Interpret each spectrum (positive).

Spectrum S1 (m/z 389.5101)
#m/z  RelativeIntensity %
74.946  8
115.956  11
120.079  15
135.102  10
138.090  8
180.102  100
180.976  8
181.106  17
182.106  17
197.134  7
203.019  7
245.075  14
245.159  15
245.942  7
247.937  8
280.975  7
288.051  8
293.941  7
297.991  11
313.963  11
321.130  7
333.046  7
Low-mass fragments fit 135.102 C6H15O3+. No confident formula. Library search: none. Elutes at 232 s.

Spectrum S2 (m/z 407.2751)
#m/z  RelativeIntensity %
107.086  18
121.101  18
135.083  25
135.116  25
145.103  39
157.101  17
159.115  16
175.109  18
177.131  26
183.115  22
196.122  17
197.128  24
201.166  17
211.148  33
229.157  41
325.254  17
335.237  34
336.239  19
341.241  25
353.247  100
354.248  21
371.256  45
Low-mass fragments fit 157.101 C12H13+, 135.116 C10H15+, 121.101 C9H13+, 107.086 C8H11+. No confident formula. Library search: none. Elutes at 285 s.

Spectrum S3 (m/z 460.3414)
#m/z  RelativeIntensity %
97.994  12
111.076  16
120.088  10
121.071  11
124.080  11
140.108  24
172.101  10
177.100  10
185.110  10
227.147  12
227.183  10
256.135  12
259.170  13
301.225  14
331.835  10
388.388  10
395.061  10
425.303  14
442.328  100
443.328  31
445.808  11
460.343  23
Best ion formula, uncertain: C28H46NO4+. Elutes at 382 s.

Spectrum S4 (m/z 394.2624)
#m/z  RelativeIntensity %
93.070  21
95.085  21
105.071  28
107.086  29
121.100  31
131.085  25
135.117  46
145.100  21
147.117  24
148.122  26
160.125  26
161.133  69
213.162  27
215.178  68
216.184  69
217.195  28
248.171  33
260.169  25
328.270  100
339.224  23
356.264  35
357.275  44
Low-mass fragments fit 161.133 C12H17+, 147.117 C11H15+, 145.100 C11H13+, 135.117 C10H15+, 131.085 C10H11+, 107.086 C8H11+, 105.071 C8H9+, 95.085 C7H11+, 93.070 C7H9+. No confident formula. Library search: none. Elutes at 335 s.

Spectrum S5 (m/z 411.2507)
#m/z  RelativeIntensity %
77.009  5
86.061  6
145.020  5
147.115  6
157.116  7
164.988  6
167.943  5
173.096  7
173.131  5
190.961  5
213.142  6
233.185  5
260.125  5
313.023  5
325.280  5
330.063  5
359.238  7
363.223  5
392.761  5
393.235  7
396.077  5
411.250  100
The ion is C24H36NaO4+. This ion alone may not settle the call. Elutes at 359 s.

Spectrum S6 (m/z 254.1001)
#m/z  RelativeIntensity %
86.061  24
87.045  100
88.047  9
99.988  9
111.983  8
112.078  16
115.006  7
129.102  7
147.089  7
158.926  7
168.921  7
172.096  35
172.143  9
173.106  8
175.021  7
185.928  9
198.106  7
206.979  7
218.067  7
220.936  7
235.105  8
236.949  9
Best ion formula, uncertain: C10H17NNaO5+. Elutes at 179 s.

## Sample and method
Organism: Rattus norvegicus
Instrument: maXis
Method: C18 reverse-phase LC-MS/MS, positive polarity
Material: feces
Project: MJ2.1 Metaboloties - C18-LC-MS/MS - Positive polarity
